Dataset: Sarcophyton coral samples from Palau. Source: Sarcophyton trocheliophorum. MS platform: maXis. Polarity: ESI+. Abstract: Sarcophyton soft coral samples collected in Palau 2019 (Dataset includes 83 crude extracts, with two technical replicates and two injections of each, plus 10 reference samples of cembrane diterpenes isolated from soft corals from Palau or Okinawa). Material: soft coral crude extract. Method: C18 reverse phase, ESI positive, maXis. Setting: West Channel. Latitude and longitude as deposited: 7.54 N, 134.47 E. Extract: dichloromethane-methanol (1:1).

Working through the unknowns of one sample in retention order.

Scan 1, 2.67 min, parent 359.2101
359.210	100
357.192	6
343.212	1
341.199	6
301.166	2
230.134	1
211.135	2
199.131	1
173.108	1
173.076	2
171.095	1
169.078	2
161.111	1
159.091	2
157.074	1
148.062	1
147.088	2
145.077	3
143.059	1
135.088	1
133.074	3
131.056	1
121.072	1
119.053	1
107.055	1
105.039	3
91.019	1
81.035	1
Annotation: Neutral losses: H2O to 341.199. By mass alone: 148.062 C6H6N5+.

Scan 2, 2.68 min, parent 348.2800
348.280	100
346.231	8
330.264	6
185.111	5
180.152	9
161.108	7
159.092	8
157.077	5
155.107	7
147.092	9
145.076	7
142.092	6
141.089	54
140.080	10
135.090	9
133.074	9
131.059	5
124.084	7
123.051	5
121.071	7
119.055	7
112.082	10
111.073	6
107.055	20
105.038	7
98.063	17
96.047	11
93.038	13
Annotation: By mass alone: 145.076 C9H9N2+.

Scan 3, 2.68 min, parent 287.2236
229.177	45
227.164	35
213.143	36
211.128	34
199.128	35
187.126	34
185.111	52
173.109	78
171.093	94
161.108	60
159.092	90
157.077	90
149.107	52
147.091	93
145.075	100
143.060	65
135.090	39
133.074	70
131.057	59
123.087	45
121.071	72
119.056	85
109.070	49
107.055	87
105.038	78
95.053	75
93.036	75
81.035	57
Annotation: By mass alone: 149.107 C9H13N2+.

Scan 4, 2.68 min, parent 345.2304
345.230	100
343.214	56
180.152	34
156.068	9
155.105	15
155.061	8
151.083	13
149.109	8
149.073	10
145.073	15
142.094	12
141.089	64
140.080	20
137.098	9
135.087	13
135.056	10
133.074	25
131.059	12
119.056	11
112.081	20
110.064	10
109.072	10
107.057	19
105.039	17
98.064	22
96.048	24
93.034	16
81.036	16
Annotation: By mass alone: 155.061 C10H7N2+, 93.034 C6H5O+.

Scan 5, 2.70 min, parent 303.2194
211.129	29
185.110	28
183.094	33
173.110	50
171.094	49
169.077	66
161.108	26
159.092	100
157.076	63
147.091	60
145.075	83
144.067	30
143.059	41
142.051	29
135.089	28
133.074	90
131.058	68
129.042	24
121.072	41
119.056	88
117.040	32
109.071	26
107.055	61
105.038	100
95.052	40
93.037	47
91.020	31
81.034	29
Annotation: By mass alone: 157.076 C10H9N2+.

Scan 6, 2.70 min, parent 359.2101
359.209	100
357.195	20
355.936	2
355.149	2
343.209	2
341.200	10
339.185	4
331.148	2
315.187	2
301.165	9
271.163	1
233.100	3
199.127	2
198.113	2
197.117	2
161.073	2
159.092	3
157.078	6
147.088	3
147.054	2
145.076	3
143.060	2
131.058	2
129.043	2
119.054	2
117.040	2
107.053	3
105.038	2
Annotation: By mass alone: 145.076 C9H9N2+.

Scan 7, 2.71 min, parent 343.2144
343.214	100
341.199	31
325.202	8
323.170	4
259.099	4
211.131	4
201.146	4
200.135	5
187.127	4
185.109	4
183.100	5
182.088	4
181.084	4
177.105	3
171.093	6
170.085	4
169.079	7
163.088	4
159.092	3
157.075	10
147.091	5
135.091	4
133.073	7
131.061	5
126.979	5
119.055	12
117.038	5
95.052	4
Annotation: Neutral losses: H2O to 325.202.

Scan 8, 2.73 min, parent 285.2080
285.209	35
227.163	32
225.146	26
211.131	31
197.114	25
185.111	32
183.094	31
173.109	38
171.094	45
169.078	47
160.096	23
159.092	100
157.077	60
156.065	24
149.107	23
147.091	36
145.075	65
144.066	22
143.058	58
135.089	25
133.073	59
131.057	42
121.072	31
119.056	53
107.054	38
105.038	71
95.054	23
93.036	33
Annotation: By mass alone: 157.077 C10H9N2+, 149.107 C9H13N2+.

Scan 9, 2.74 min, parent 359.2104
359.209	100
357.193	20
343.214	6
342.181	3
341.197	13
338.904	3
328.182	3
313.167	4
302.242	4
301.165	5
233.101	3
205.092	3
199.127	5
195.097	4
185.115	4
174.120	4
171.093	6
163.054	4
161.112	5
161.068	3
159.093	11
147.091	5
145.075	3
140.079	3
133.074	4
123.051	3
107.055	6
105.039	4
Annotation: Neutral losses: C2H6O to 313.167. By mass alone: 145.075 C9H9N2+.

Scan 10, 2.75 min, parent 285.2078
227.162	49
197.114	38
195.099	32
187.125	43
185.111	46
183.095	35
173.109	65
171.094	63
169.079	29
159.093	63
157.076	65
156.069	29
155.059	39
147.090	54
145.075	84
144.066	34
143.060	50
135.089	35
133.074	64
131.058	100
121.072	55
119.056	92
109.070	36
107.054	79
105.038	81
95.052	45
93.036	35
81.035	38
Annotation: By mass alone: 157.076 C10H9N2+, 143.060 C9H7N2+.

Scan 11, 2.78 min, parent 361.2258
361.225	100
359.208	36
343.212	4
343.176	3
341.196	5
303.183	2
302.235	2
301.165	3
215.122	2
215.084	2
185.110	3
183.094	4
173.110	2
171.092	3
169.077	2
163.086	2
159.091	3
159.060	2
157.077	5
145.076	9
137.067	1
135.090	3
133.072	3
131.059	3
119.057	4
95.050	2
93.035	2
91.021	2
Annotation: By mass alone: 171.092 C11H11N2+, 145.076 C9H9N2+, 95.050 C6H7O+.

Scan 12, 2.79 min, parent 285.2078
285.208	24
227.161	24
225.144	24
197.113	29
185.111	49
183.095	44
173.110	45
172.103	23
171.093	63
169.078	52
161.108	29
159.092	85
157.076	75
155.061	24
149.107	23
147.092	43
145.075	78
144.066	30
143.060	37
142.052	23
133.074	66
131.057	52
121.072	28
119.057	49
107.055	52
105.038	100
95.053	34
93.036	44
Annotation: By mass alone: 157.076 C10H9N2+.

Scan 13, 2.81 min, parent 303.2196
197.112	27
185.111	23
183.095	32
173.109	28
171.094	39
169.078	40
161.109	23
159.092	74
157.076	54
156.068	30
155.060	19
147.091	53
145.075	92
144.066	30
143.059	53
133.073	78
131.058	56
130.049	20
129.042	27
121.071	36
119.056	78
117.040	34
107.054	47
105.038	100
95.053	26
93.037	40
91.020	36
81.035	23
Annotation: By mass alone: 157.076 C10H9N2+.

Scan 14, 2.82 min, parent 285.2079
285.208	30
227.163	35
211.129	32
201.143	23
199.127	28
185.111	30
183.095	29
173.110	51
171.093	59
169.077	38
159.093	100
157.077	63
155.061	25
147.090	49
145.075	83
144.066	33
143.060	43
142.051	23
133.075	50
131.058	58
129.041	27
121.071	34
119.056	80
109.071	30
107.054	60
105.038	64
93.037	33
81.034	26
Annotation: By mass alone: 143.060 C9H7N2+, 81.034 C5H5O+.

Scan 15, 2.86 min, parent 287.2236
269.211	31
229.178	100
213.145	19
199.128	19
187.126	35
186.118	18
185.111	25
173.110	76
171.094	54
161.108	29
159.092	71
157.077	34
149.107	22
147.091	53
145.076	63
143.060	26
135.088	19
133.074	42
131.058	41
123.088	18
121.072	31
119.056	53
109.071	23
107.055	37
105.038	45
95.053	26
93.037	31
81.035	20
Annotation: By mass alone: 145.076 C9H9N2+.

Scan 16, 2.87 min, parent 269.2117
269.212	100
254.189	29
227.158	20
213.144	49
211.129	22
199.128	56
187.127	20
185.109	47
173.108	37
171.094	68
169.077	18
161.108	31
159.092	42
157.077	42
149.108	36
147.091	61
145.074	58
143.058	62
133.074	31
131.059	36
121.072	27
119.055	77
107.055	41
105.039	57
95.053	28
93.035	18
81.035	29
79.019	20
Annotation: Unassigned.

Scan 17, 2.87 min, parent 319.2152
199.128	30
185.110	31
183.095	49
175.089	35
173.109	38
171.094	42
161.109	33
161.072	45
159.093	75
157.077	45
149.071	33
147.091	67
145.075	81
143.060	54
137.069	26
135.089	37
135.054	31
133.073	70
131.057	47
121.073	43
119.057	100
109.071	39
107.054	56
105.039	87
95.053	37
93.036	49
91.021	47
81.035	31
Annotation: Unassigned.

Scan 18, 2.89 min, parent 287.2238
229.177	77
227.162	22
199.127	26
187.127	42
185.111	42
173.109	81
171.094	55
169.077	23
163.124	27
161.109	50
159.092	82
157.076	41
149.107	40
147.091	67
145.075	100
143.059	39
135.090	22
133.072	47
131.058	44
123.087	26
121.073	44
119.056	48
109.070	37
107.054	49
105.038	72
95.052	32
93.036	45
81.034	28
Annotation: By mass alone: 157.076 C10H9N2+, 149.107 C9H13N2+.

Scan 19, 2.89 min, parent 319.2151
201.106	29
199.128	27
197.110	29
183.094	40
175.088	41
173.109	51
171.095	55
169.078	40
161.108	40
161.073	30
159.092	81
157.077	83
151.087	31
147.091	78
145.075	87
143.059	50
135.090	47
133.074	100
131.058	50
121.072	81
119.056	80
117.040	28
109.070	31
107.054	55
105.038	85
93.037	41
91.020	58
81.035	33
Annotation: By mass alone: 151.087 C8H11N2O+.
